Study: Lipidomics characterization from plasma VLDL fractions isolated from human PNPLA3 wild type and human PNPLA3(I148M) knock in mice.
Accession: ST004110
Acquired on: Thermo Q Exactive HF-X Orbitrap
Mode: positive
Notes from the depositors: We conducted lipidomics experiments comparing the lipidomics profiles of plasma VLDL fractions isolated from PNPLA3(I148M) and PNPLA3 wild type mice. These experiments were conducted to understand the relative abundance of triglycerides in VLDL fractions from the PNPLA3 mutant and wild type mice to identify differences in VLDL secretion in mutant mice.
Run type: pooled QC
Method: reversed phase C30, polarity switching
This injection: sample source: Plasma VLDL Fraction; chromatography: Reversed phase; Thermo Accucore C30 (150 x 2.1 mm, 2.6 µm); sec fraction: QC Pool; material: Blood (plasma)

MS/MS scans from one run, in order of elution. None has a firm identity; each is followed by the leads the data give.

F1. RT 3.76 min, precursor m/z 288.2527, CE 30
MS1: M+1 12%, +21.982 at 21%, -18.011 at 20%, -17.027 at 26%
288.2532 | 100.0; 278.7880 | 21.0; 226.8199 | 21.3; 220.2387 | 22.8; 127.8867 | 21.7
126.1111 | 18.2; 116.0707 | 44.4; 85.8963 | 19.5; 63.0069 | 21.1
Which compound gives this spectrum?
Tentative composition C16H34NO3+.

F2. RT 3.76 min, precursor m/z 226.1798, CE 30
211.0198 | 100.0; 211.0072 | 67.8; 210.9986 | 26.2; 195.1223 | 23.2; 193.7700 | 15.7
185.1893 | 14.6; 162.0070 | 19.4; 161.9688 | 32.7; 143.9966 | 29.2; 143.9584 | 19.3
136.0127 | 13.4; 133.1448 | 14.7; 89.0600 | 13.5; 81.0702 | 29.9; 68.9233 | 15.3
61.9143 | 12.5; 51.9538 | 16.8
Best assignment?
Low-mass fragments fit 133.1448 C5H17N4+, 89.0600 C4H9O2+, 81.0702 C6H9+. The spectrum may be mixed.

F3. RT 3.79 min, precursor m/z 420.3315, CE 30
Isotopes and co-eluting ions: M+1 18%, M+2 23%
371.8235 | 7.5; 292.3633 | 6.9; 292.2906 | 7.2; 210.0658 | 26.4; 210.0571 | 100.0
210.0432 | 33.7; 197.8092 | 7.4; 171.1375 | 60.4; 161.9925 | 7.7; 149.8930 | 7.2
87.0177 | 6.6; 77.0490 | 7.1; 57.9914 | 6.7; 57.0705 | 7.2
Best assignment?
Tentative composition C22H46NO6+. This scan alone may not settle the call. Much of the strong signal is not assigned to this ion.

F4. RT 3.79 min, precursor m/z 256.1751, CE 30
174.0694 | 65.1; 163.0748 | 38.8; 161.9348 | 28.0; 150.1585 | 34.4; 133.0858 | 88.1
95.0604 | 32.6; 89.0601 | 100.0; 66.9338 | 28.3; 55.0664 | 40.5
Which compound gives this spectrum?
Ion formula C10H26NO6+; adduct and structure open. Another ion of the same compound would help confirm this. The spectrum may be mixed.

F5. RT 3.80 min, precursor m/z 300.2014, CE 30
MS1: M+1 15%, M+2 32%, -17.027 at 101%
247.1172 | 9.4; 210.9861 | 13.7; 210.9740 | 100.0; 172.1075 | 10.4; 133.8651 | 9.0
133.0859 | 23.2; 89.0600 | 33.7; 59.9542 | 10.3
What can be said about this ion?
Ion formula C12H30NO7+; adduct and structure open. Another ion of the same compound would help confirm this. Much of the strong signal is not assigned to this ion.

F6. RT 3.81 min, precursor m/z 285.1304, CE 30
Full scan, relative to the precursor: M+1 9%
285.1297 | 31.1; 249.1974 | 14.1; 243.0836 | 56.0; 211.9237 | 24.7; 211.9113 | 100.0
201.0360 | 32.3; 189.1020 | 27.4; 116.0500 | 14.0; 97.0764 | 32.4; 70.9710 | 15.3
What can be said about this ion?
Precursor loses C3H6 to 243.0836.

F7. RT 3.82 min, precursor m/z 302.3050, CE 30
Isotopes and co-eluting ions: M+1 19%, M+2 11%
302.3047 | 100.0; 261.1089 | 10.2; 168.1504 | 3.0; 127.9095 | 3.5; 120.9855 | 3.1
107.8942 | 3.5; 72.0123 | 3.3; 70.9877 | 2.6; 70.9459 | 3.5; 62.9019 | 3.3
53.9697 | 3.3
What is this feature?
Tentative composition C18H40NO2+.

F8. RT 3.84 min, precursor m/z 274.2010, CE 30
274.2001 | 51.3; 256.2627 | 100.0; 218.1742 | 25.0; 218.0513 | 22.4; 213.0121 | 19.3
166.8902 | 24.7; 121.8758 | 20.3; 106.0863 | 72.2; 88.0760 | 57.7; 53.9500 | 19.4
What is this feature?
Tentative composition C14H28NO4+. This spectrum alone may not be enough to confirm it. The spectrum may be mixed.

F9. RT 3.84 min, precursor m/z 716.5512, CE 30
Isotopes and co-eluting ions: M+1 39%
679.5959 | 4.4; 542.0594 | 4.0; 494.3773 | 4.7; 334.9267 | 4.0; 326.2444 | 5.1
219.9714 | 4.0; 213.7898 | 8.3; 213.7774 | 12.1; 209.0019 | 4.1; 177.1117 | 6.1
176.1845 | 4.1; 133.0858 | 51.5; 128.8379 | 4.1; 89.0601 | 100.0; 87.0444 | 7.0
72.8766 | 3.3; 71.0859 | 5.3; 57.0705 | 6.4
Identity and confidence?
Tentatively CCCCCCCCCCCCCCOCCOCCOCCOCCOCCOCCOCCOCCOCCOCCOCCO or a related isomer (C36H74O12, [M+NH4]+). Class: Organooxygen compounds.
Peak formulas, by exact mass: 57.0705 = C4H9+ | 71.0859 = C5H11+ | 87.0444 = C4H7O2+ | 89.0601 = C4H9O2+ | 133.0858 = C6H13O3+ | 177.1117 = C8H17O4+
Chance of each structure for C36H74O12 [M+NH4]+: CCCCCCCCCCCCCCOCCOCCOCCOCCOCCOCCOCCOCCOCCOCCOCCO 0.35 | something else 0.65

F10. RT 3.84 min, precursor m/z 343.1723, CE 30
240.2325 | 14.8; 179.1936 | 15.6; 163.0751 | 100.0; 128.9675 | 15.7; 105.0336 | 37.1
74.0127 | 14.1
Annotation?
Tentative formulas, best first: C21H27O2S+ 0.24; C15H28NaO7+ 0.19. The spectrum may be mixed.

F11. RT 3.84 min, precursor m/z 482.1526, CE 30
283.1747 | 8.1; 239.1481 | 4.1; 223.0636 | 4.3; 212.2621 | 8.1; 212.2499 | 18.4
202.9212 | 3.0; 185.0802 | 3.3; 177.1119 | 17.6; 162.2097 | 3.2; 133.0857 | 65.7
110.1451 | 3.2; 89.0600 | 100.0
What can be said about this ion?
Low-mass fragments fit 133.0857 C6H13O3+, 89.0600 C4H9O2+. Commonly read as 133.0857 (polyethylene glycol unit), 89.0600 (polyethylene glycol unit), though other structures fit. The spectrum may be mixed.

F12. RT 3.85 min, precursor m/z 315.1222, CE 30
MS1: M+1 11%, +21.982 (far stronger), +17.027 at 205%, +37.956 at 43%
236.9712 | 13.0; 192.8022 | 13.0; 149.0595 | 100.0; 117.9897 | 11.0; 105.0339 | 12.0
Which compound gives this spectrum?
Tentatively Diethylene glycol dibenzoate, O=C(OCCOCCOC(=O)c1ccccc1)c1ccccc1 (C18H18O5, [M+H]+).
Peak formulas, by exact mass: 105.0339 = C7H5O+ | 149.0595 = C9H9O2+
Chance of each structure for C18H18O5 [M+H]+: Diethylene glycol dibenzoate, O=C(OCCOCCOC(=O)c1ccccc1)c1ccccc1 0.54 | something else 0.46

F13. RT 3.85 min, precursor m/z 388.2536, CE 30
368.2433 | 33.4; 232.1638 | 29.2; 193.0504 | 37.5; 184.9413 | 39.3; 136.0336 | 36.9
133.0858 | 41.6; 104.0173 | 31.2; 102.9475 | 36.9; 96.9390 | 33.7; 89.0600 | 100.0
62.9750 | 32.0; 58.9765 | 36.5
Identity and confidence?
[M+NH4]+ of C16H34O9, probably Octaethylene glycol, OCCOCCOCCOCCOCCOCCOCCOCCO. Much of the strong signal is not assigned to this ion. The spectrum may be mixed.

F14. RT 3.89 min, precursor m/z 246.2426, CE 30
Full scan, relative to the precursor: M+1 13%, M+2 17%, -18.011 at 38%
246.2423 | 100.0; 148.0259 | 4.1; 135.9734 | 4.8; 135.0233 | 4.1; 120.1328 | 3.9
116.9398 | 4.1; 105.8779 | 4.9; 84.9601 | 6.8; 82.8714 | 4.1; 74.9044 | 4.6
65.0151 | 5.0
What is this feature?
Tentative composition C14H32NO2+.

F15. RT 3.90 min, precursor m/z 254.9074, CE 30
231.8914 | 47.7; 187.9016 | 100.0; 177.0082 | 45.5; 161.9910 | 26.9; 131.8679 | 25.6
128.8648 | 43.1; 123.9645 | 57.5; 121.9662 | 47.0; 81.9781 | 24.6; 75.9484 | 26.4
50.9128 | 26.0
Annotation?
Likely inorganic or metal-containing ion. The spectrum may be mixed.
